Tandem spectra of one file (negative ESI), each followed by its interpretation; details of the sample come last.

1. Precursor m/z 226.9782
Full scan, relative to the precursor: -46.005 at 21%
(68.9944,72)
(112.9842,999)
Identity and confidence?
Reads as inorganic or metal-containing ion. This scan alone may not settle the call. (p = 0.78). It comes off at 447 s. Energy setting: 21.5.

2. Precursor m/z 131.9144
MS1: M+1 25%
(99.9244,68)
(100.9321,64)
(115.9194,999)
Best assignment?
Reads as inorganic or metal-containing ion. This scan alone may not settle the call. (p = 0.78). It comes off at 447 s. Energy setting: 21.5.

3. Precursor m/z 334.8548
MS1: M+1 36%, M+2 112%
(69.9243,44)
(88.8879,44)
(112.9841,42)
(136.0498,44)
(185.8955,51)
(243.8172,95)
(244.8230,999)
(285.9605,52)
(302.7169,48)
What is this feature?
Reads as inorganic or metal-containing ion. (p = 0.80). It comes off at 448 s. Energy setting: 21.5.

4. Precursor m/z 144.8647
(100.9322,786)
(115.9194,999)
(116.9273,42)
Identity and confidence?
Reads as inorganic or metal-containing ion. (p = 0.80) The spectrum may be mixed. It comes off at 448 s. Energy setting: 21.5.

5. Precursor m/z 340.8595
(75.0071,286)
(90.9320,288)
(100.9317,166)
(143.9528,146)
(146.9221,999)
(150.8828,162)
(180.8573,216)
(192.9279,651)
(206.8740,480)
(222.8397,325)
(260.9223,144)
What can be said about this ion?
Reads as inorganic or metal-containing ion. (p = 0.80) The spectrum may be mixed. It comes off at 448 s. Energy setting: 21.5.

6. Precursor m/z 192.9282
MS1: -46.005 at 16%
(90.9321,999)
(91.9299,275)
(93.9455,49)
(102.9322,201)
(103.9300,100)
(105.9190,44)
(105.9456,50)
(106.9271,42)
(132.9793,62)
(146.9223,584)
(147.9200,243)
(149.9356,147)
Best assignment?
Reads as inorganic or metal-containing ion. (p = 0.80). It comes off at 449 s. Energy setting: 21.5.

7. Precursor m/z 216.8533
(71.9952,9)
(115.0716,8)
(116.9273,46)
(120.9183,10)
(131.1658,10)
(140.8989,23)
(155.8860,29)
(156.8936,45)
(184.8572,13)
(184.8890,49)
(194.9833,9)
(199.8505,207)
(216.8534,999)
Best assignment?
Reads as inorganic or metal-containing ion. (p = 0.80). It comes off at 449 s. Energy setting: 21.5.

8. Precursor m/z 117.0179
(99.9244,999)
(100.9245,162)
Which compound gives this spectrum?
Reads as inorganic or metal-containing ion. This scan alone may not settle the call. (p = 0.78) The spectrum may be mixed. It comes off at 450 s. Energy setting: 21.5.

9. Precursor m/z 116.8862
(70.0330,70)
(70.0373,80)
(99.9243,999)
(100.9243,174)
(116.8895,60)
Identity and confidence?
Reads as inorganic or metal-containing ion. (p = 0.80) The spectrum may be mixed. It comes off at 450 s. Energy setting: 21.5.

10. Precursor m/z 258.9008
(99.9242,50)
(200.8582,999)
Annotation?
Reads as inorganic or metal-containing ion. This scan alone may not settle the call. (p = 0.78). It comes off at 450 s. Energy setting: 21.5.

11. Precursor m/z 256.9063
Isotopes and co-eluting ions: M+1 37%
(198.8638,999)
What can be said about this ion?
Reads as inorganic or metal-containing ion. This scan alone may not settle the call. (p = 0.78). It comes off at 450 s. Energy setting: 21.5.

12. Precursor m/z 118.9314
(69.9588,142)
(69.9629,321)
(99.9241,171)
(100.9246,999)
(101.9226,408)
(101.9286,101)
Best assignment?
Reads as inorganic or metal-containing ion. (p = 0.80) The spectrum may be mixed. It comes off at 451 s. Energy setting: 21.5.

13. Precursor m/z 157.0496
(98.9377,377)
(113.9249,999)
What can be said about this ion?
Reads as inorganic or metal-containing ion. (p = 0.80) The spectrum may be mixed. It comes off at 451 s. Energy setting: 21.5.

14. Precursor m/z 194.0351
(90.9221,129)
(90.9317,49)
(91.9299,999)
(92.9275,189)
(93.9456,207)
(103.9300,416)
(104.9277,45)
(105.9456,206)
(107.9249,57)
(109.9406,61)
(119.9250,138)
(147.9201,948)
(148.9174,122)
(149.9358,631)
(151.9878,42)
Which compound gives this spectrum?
Reads as inorganic or metal-containing ion. (p = 0.80) The spectrum may be mixed. It comes off at 451 s. Energy setting: 21.5.

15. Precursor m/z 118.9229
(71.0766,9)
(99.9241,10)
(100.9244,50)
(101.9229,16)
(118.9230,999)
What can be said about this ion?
Reads as inorganic or metal-containing ion. (p = 0.80). It comes off at 452 s. Energy setting: 21.5.

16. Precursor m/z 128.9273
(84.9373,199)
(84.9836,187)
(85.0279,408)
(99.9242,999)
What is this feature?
Reads as inorganic or metal-containing ion. (p = 0.80) The spectrum may be mixed. It comes off at 452 s. Energy setting: 21.5.

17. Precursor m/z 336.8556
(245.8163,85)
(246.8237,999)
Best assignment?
Reads as inorganic or metal-containing ion. (p = 0.80). It comes off at 452 s. Energy setting: 21.5.

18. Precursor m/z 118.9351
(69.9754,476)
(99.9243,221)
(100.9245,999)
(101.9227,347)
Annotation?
Reads as inorganic or metal-containing ion. (p = 0.80) The spectrum may be mixed. It comes off at 452 s. Energy setting: 21.5.

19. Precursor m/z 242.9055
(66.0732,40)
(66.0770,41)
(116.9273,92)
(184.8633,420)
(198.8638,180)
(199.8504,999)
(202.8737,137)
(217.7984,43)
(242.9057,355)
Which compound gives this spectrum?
Reads as inorganic or metal-containing ion. (p = 0.80). It comes off at 452 s. Energy setting: 21.5.

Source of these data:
Sample origin: Solanum lycopersicum
MS platform: Thermo Q Exactive Plus Orbitrap
Material: roots
Strain: Moneymaker
Extract: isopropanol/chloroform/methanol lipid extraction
Method: C30 reversed phase, negative mode
Treatment: control (no waterlogging)
Run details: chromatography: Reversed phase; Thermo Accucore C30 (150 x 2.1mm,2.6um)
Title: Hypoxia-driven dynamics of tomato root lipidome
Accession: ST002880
